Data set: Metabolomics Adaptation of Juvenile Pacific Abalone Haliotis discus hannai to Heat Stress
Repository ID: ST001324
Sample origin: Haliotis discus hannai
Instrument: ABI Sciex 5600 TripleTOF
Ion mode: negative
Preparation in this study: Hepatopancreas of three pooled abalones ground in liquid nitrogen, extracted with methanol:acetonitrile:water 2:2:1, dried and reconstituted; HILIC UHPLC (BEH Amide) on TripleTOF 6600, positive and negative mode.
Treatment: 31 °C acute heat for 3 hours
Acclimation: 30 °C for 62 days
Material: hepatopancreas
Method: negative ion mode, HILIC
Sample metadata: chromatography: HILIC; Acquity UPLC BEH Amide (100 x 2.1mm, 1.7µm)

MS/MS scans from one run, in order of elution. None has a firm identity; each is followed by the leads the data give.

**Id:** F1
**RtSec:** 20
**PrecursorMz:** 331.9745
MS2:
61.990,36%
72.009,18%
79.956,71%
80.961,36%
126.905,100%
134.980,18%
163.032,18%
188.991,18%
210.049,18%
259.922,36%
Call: By mass alone: 72.009 C2H2NO2-. No confident formula. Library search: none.

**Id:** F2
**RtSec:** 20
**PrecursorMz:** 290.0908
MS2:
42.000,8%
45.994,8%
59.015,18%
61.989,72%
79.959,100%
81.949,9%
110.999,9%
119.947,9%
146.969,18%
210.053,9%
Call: By mass alone: 59.015 C2H3O2-. No confident formula. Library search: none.

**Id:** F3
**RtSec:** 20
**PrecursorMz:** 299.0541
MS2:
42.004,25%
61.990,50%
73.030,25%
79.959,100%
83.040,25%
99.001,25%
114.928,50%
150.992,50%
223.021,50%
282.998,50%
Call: By mass alone: 73.030 C3H5O2-. No confident formula. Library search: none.

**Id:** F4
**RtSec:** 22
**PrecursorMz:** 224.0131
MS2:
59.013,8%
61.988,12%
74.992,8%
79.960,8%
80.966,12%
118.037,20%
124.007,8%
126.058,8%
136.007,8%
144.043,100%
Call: By mass alone: 59.013 C2H3O2-. Formula candidates: C8H6N3O3S- (score 0.42, explains 51%); C6H11NO4PS- (score 0.10, explains 65%). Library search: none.

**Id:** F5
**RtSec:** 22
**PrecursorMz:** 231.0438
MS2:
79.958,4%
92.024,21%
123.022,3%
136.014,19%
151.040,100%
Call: Formula candidates: C8H11N2O4S- (score 0.67, explains 62%). If right, neutral C8H12N2O4S, [M-H]-. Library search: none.

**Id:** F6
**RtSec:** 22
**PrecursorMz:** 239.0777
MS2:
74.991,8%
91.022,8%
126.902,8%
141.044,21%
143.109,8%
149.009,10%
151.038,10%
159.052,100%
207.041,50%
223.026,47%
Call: No confident formula. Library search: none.

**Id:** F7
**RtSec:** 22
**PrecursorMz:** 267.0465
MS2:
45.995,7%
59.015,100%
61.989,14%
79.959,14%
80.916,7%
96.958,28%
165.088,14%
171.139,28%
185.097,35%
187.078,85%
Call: By mass alone: 59.015 C2H3O2-. No confident formula. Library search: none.

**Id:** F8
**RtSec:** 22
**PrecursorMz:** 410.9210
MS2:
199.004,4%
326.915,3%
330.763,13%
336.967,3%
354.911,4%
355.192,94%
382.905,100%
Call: Likely inorganic or metal-containing ion. A better scan would help confirm this.

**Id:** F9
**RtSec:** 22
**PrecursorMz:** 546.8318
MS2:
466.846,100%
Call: Likely inorganic or metal-containing ion. A better scan would help confirm this.

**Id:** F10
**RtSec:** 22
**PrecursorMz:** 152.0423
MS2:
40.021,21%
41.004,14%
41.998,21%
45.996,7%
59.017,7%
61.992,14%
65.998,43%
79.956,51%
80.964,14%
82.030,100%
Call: No confident formula. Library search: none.

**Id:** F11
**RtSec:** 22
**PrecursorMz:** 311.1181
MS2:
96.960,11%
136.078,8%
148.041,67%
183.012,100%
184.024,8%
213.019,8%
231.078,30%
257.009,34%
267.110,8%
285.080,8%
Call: No confident formula. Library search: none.

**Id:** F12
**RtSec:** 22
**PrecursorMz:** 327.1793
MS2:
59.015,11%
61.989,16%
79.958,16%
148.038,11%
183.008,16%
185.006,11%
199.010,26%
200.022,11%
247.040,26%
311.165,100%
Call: By mass alone: 59.015 C2H3O2-. No confident formula. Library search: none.

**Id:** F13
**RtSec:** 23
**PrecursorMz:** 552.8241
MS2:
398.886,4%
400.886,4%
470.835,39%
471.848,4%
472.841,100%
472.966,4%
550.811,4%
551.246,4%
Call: Likely inorganic or metal-containing ion.

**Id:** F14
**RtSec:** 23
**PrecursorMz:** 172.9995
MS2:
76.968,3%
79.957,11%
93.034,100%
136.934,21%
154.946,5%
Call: Losses from the precursor: HPO3 to 93.034. Formula candidates: C6H6O4P- (score 0.67, explains 43%). If right, neutral C6H7O4P, [M-H]-. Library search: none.

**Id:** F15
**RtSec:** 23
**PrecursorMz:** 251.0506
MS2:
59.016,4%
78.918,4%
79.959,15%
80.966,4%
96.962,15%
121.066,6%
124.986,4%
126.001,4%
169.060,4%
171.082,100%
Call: Formula candidates: C9H16O4PS- (score 0.26, explains 60%). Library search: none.
